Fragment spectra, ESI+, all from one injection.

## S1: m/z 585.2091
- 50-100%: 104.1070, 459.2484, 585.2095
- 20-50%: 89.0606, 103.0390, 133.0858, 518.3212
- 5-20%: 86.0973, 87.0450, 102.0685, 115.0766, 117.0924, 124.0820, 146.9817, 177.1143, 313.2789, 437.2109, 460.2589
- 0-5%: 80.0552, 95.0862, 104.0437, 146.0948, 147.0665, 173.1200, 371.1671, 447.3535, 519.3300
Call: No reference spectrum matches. No formula scored well. By mass alone: 104.1070 C5H14NO+, 103.0390 C4H7O3+. Commonly read as 104.1070 (choline), though other structures fit. RT 308 s.

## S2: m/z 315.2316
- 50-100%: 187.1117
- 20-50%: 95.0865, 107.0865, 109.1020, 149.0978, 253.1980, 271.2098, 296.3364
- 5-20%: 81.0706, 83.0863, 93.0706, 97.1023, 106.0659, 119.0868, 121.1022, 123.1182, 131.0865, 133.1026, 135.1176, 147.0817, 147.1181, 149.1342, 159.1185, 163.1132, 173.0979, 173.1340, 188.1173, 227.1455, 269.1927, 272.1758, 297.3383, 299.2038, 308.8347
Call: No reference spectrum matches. No formula scored well. By mass alone: 135.1176 C10H15+, 106.0659 C7H8N+, 93.0706 C7H9+, 83.0863 C6H11+, 81.0706 C6H9+. RT 346 s.

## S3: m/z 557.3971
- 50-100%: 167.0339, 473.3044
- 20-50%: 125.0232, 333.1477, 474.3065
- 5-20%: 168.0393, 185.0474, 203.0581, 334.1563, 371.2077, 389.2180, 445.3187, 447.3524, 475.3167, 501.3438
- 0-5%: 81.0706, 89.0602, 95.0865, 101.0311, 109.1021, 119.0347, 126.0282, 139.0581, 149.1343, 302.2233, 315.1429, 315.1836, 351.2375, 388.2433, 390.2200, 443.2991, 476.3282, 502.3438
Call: Tentative composition C33H53N2O5+. This scan alone may not settle the call. RT 404 s.

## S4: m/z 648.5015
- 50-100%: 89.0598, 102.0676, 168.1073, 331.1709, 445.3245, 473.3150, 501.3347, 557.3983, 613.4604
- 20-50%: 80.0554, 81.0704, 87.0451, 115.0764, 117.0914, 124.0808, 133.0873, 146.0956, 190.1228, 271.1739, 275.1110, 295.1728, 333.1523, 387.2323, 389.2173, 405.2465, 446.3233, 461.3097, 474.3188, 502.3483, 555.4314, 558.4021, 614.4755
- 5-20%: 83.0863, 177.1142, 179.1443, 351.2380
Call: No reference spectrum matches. No formula scored well. By mass alone: 117.0914 C6H13O2+, 89.0598 C4H9O2+, 81.0704 C6H9+. Commonly read as 89.0598 (polyethylene glycol unit), though other structures fit. RT 405 s.

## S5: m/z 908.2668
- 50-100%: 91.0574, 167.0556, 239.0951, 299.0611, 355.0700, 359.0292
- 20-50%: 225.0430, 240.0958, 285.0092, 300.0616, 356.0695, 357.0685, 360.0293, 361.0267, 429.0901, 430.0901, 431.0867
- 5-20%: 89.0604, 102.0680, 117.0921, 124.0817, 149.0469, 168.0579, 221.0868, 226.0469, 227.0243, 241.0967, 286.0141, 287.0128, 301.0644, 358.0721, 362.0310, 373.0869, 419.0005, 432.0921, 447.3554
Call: Reads as siloxane background ion. Estimated probability 0.95. RT 410 s.

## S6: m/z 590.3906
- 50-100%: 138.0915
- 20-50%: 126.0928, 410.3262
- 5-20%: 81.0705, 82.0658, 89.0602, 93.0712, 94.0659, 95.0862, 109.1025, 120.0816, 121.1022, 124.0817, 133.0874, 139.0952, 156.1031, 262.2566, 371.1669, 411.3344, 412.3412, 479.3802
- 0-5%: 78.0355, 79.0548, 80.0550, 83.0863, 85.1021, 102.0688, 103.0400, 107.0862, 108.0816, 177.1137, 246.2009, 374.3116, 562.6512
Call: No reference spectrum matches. No formula scored well. Precursor loses C6H12O6 to 410.3262. By mass alone: 138.0915 C8H12NO+, 95.0862 C7H11+, 94.0659 C6H8N+, 89.0602 C4H9O2+, 82.0658 C5H8N+, 81.0705 C6H9+. RT 304 s.

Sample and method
Source: Zea mays with Bacillus subtilis
MS platform: Q-Exactive
Preparation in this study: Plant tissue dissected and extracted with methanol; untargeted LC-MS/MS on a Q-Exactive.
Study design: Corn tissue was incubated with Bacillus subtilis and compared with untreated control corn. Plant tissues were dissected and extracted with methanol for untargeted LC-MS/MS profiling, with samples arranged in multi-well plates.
Extract: methanol
Treatment: Bacillus subtilis inoculation
Material: corn plant tissue
Title: Corn-Bacillus Interaction V
